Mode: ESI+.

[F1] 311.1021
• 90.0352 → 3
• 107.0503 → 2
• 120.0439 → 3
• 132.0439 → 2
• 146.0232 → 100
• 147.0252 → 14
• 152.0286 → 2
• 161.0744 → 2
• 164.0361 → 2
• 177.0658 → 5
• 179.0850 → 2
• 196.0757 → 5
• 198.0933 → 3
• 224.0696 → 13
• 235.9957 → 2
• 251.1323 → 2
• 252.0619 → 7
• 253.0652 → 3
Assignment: Tentatively Cyclopenol, CN1C(=O)c2ccccc2N=C(O)C12OC2c1cccc(O)c1 or a related isomer (C17H14N2O4, [M+H]+). Likely class: Benzodiazepines. RT 3.4 min.
Peaks: m/z 177.0658 C9H9N2O2+; m/z 196.0757 C13H10NO+; m/z 224.0696 C14H10NO2+ loss of C3H5NO2
Possible structures for C17H14N2O4 [M+H]+ (probability): Cyclopenol, CN1C(=O)c2ccccc2N=C(O)C12OC2c1cccc(O)c1, p=0.48; CN1C(=O)c2ccccc2NC(=O)C12OC2c1ccc(O)cc1 (in silico), p=0.03; none of these, p=0.49

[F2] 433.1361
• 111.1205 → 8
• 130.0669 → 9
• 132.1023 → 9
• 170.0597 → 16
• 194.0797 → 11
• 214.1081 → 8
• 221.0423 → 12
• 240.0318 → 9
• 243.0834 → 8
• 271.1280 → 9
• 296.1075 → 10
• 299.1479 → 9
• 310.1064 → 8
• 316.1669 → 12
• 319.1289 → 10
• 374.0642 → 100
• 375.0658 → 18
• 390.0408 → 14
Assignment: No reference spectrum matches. Formula: undetermined. Neutral losses: C3H9N to 374.0642. By mass alone: 132.1023 C6H14NO2+. RT 3.8 min.

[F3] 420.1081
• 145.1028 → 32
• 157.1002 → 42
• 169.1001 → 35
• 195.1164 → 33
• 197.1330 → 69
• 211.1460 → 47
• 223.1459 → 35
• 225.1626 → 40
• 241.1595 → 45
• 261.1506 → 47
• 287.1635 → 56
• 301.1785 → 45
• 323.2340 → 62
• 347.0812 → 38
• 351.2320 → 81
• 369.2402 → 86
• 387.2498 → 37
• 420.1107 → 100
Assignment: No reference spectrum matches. Formula: undetermined. RT 4.2 min.

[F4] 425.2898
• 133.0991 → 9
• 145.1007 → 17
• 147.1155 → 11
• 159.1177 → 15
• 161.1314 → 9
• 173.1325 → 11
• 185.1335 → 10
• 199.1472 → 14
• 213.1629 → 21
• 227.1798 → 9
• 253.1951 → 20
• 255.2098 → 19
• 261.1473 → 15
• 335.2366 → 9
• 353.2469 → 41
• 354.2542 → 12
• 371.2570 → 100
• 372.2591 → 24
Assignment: Ion C24H41O6+, likely [M+H]+ of C24H40O6; structure open. Likely class: Steroids and steroid derivatives. RT 4.6 min.
Peaks: m/z 145.1007 C11H13+; m/z 159.1177 C12H15+; m/z 173.1325 C13H17+; m/z 199.1472 C15H19+; m/z 213.1629 C16H21+; m/z 227.1798 C17H23+; m/z 335.2366 C24H31O+ loss of H10O5; m/z 353.2469 C24H33O2+ loss of H8O4; m/z 354.2542 C24H34O2+•; m/z 371.2570 C24H35O3+ loss of 3 H2O

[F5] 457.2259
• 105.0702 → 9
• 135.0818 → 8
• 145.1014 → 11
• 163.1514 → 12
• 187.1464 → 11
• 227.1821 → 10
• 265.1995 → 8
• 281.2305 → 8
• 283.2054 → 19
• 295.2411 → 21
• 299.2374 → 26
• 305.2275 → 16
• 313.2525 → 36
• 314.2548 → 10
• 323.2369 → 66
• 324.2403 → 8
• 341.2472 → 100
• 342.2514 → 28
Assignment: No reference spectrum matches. Formula candidates: C24H33N4O3S+ 0.18. By mass alone: 145.1014 C11H13+, 105.0702 C8H9+. RT 4.6 min.

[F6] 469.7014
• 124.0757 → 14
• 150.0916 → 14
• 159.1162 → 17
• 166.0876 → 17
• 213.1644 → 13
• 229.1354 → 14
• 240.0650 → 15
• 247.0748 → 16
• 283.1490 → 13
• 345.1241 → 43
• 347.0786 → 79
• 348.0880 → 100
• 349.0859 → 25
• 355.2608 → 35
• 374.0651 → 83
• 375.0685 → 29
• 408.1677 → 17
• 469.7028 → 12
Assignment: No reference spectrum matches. Formula: undetermined. By mass alone: 159.1162 C12H15+, 150.0916 C9H12NO+, 124.0757 C7H10NO+. RT 4.7 min.

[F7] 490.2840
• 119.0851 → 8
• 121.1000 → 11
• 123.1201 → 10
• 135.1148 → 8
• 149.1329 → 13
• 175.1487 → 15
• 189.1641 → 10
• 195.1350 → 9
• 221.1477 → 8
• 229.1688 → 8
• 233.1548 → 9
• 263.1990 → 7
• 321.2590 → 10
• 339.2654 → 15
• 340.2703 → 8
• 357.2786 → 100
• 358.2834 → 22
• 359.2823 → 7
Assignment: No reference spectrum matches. Formula: undetermined. By mass alone: 149.1329 C11H17+, 119.0851 C9H11+. RT 5.5 min.

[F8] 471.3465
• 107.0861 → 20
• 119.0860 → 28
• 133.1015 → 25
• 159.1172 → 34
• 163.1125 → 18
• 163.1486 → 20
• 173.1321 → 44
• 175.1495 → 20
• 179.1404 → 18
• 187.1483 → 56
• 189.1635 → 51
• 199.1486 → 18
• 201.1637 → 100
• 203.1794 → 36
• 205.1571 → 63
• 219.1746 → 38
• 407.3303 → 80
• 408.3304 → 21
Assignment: The ion is C30H47O4+. Likely class: Prenol lipids. RT 6.6 min.
Peaks: m/z 107.0861 C8H11+; m/z 119.0860 C9H11+; m/z 133.1015 C10H13+; m/z 159.1172 C12H15+; m/z 163.1125 C11H15O+; m/z 163.1486 C12H19+; m/z 173.1321 C13H17+; m/z 187.1483 C14H19+; m/z 189.1635 C14H21+; m/z 199.1486 C15H19+; m/z 201.1637 C15H21+; m/z 203.1794 C15H23+; m/z 219.1746 C15H23O+; m/z 407.3303 C29H43O+ loss of CH2O2 + H2O
Possible structures (probability): euscaphic acid, CC1CCC2(C(=O)O)CCC3(C)C(=CCC4C5(C)CC(O)C(O)C(C)(C)C5CCC43C)C2C1(C)O as [M+H-H2O]+, p=0.30; Goreishic acid I, CC1=C2C3=CCC4C5(C)CC(O)C(O)C(C)(C)C5CCC4(C)C3(C)CCC2(C(=O)O)CCC1C as [M+H]+, p=0.04; 3-Oxopomolic acid, CC1CCC2(C(=O)O)CCC3(C)C(=CCC4C5(C)CCC(=O)C(C)(C)C5CCC43C)C2C1(C)O as [M+H]+, p=0.03; none of these, p=0.63

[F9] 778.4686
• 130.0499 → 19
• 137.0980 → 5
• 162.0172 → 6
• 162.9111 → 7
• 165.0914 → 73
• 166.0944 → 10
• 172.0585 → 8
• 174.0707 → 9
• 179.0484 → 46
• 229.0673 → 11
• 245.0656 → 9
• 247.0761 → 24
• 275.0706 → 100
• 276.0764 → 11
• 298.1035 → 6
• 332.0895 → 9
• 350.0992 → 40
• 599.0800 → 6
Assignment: Best ion formula, uncertain: C41H68N3O9S+. RT 8.6 min.
Peaks: m/z 130.0499 C5H8NO3+; m/z 165.0914 C10H13O2+; m/z 245.0656 C10H13O7+; m/z 298.1035 C12H16N3O6+; m/z 332.0895 C12H18N3O6S+

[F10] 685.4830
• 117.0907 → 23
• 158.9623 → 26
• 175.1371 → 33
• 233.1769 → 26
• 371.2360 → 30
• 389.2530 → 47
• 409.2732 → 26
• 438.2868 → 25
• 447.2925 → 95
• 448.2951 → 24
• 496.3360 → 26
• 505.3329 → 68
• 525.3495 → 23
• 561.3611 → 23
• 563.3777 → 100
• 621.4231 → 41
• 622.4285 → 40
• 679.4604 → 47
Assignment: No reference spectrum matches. Formula: undetermined. By mass alone: 117.0907 C6H13O2+. RT 10.5 min.

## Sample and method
Species: Mus musculus
Mass spectrometer: impact
Run details: extract: methanol-water (1:1); health: healthy; material: caecum tissue; method: C18 RP-UHPLC, Bruker Maxis Impact, positive ESI
Title: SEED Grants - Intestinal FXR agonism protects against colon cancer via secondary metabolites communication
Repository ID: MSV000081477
